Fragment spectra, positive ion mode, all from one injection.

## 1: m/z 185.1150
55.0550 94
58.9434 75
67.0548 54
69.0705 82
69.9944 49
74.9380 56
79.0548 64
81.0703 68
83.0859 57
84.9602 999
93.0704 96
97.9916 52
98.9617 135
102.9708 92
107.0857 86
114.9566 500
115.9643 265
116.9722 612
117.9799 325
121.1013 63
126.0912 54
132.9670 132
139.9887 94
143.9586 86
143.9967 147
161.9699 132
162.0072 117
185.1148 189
Likely inorganic or metal-containing ion. A better scan would help confirm this. Retention time: 224 s.

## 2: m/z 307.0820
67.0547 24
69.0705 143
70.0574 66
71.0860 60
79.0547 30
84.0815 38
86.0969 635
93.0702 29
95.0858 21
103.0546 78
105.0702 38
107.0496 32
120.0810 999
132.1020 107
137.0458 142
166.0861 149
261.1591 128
Tentative composition C16H11N4O3+. The call may need more than this one scan. Retention time: 225 s.

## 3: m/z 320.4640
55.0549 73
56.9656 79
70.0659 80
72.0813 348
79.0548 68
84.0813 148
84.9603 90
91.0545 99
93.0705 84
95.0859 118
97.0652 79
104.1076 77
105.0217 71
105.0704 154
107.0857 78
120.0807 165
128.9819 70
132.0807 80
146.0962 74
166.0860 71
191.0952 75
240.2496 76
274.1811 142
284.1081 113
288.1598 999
Small ions: 107.0857 C8H11+, 105.0704 C8H9+, 104.1076 C5H14NO+, 95.0859 C7H11+, 93.0705 C7H9+, 91.0545 C7H7+, 84.0813 C5H10N+, 79.0548 C6H7+, 72.0813 C4H10N+, 70.0659 C4H8N+, 55.0549 C4H7+. Formula: undetermined. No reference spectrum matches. Retention time: 225 s.

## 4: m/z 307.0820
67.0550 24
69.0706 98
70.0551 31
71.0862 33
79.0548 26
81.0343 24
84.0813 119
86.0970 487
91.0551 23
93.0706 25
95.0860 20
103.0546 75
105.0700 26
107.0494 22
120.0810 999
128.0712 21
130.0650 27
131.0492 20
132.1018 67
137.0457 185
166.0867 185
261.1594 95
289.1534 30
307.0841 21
Tentative composition C16H11N4O3+. The call may need more than this one scan. Retention time: 226 s.

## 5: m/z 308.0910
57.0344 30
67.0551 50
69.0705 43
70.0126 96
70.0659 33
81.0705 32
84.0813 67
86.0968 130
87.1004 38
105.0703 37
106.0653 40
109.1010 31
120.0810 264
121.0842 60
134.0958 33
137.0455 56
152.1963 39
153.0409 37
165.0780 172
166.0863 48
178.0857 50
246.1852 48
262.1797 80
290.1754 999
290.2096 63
Small ions: 120.0810 C8H10N+, 86.0968 C5H12N+, 84.0813 C5H10N+. Possible markers: 120.0810 (phenylalanine immonium). Formula: undetermined. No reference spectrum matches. Retention time: 226 s.

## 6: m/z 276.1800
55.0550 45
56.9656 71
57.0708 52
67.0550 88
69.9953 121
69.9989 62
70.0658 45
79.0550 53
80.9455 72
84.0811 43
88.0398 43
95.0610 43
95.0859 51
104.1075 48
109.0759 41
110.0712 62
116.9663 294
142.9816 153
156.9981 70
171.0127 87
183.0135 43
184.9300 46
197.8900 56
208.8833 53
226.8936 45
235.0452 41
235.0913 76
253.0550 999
Small ions: 95.0859 C7H11+, 79.0550 C6H7+, 67.0550 C5H7+, 57.0708 C4H9+. Formula: undetermined. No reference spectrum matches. Retention time: 226 s.

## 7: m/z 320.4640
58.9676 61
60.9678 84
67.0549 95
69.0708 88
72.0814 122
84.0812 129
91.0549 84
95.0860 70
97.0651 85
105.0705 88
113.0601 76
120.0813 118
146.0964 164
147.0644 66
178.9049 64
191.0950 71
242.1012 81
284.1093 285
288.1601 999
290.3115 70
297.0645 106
Small ions: 120.0813 C8H10N+, 105.0705 C8H9+, 95.0860 C7H11+, 91.0549 C7H7+, 84.0812 C5H10N+, 72.0814 C4H10N+, 69.0708 C5H9+, 67.0549 C5H7+. Formula: undetermined. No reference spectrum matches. Retention time: 227 s.

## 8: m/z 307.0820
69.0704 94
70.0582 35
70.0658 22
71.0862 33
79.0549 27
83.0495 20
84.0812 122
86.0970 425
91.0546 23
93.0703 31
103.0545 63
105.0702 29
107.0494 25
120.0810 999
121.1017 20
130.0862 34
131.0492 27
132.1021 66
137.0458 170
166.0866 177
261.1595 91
Small ions: 120.0810 C8H10N+, 103.0545 C8H7+, 86.0970 C5H12N+, 84.0812 C5H10N+, 69.0704 C5H9+. Possible markers: 120.0810 (phenylalanine immonium), 86.0970 (leucine or isoleucine immonium). Formula: undetermined. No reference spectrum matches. Retention time: 227 s.

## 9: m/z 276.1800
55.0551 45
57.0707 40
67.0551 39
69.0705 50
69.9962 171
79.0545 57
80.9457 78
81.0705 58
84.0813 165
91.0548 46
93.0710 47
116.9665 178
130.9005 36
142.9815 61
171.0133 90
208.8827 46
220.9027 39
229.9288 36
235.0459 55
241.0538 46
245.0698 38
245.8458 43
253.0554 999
Tentative composition C13H26NO5+. The call may need more than this one scan. Some main peaks are unassigned, so the spectrum may be mixed. Retention time: 228 s.

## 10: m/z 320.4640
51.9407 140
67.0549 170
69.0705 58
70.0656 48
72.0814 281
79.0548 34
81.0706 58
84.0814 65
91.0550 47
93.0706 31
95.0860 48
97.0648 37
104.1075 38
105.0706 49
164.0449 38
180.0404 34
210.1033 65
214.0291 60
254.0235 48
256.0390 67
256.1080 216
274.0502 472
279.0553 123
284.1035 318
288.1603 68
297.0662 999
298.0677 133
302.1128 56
Small ions: 84.0814 C5H10N+, 81.0706 C6H9+, 72.0814 C4H10N+, 69.0705 C5H9+, 67.0549 C5H7+. Formula: undetermined. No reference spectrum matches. Retention time: 228 s.

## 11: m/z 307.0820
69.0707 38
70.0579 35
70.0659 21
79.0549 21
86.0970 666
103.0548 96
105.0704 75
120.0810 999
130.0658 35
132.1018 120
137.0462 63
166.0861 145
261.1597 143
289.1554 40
Small ions: 120.0810 C8H10N+, 105.0704 C8H9+, 103.0548 C8H7+, 86.0970 C5H12N+. Possible markers: 120.0810 (phenylalanine immonium), 86.0970 (leucine or isoleucine immonium). Formula: undetermined. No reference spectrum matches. Retention time: 228 s.

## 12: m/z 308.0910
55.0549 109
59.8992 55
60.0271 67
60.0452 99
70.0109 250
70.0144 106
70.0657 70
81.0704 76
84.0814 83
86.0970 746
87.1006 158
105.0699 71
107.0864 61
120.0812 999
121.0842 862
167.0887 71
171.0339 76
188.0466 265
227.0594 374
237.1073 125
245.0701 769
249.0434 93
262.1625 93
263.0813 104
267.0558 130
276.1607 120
Small ions: 120.0812 C8H10N+, 107.0864 C8H11+, 86.0970 C5H12N+, 84.0814 C5H10N+, 81.0704 C6H9+, 70.0657 C4H8N+, 60.0452 C2H6NO+, 55.0549 C4H7+. Possible markers: 120.0812 (phenylalanine immonium), 86.0970 (leucine or isoleucine immonium). Formula: undetermined. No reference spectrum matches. Retention time: 229 s.

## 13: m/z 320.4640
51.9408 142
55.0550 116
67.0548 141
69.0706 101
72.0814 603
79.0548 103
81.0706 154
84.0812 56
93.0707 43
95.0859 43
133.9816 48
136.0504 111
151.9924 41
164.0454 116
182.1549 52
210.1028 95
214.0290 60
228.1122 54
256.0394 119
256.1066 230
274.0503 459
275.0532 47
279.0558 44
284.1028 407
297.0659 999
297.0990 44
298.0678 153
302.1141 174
Small ions: 84.0812 C5H10N+, 81.0706 C6H9+, 79.0548 C6H7+, 72.0814 C4H10N+, 69.0706 C5H9+, 67.0548 C5H7+, 55.0550 C4H7+. Formula: undetermined. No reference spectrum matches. Retention time: 229 s.

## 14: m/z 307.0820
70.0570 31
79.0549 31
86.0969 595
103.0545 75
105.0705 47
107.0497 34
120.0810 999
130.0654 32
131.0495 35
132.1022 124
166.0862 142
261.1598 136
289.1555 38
Small ions: 120.0810 C8H10N+, 103.0545 C8H7+, 86.0969 C5H12N+. Possible markers: 120.0810 (phenylalanine immonium), 86.0969 (leucine or isoleucine immonium). Formula: undetermined. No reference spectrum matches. Retention time: 230 s.

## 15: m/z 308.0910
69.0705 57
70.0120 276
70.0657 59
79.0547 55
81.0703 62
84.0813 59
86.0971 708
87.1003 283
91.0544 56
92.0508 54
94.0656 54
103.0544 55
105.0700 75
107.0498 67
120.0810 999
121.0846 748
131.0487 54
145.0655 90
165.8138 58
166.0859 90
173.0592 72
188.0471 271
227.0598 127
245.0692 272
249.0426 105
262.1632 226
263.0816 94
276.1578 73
Small ions: 120.0810 C8H10N+, 105.0700 C8H9+, 103.0544 C8H7+, 94.0656 C6H8N+, 92.0508 C6H6N+, 91.0544 C7H7+, 86.0971 C5H12N+, 84.0813 C5H10N+, 81.0703 C6H9+, 79.0547 C6H7+, 70.0657 C4H8N+, 69.0705 C5H9+. Possible markers: 120.0810 (phenylalanine immonium), 86.0971 (leucine or isoleucine immonium). Formula: undetermined. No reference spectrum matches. Retention time: 230 s.

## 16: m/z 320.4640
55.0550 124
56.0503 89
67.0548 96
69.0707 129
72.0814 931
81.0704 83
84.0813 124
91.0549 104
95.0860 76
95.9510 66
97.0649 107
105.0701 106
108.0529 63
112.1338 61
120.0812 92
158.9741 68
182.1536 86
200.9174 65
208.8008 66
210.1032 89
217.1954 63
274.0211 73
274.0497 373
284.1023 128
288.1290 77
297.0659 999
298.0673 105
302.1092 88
Small ions: 120.0812 C8H10N+, 105.0701 C8H9+, 95.0860 C7H11+, 91.0549 C7H7+, 84.0813 C5H10N+, 81.0704 C6H9+, 72.0814 C4H10N+, 69.0707 C5H9+, 67.0548 C5H7+, 56.0503 C3H6N+, 55.0550 C4H7+. Formula: undetermined. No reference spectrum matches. Retention time: 230 s.

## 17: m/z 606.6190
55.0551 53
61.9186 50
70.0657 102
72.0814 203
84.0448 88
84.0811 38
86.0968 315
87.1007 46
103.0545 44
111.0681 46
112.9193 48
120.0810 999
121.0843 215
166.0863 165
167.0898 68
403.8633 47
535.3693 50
Candidate ion formulas, none certain: C40H80NO2+ (68% of fragment height). Assuming C40H80NO2+: fragments: 120.0810 C8H10N+, 103.0545 C8H7+, 86.0968 C5H12N+, 84.0448 C4H6NO+, 72.0814 C4H10N+, 70.0657 C4H8N+, 55.0551 C4H7+. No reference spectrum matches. Retention time: 231 s.

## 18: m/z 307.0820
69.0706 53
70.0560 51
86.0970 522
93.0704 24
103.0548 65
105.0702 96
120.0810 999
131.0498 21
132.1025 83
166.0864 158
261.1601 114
Small ions: 120.0810 C8H10N+, 105.0702 C8H9+, 103.0548 C8H7+, 86.0970 C5H12N+, 69.0706 C5H9+. Possible markers: 120.0810 (phenylalanine immonium), 86.0970 (leucine or isoleucine immonium). Formula: undetermined. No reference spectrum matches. Retention time: 231 s.

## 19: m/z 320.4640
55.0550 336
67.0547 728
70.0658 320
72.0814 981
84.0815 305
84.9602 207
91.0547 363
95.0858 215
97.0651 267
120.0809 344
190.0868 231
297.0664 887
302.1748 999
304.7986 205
Small ions: 120.0809 C8H10N+, 95.0858 C7H11+, 91.0547 C7H7+, 84.0815 C5H10N+, 72.0814 C4H10N+, 70.0658 C4H8N+, 67.0547 C5H7+, 55.0550 C4H7+. Possible markers: 120.0809 (phenylalanine immonium), 91.0547 (benzyl or tropylium), 84.0815 (lysine or pipecolate immonium). Formula: undetermined. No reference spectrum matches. Retention time: 232 s.

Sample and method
Sample origin: Papio
MS platform: Q Exactive
Study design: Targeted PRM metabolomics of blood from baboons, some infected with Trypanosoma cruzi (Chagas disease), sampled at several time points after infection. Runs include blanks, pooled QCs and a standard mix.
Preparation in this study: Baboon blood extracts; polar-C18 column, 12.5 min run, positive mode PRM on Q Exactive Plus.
Material: blood
Method: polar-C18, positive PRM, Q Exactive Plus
Data set: Massive UTEP BB Pos PRM 04192019
MassIVE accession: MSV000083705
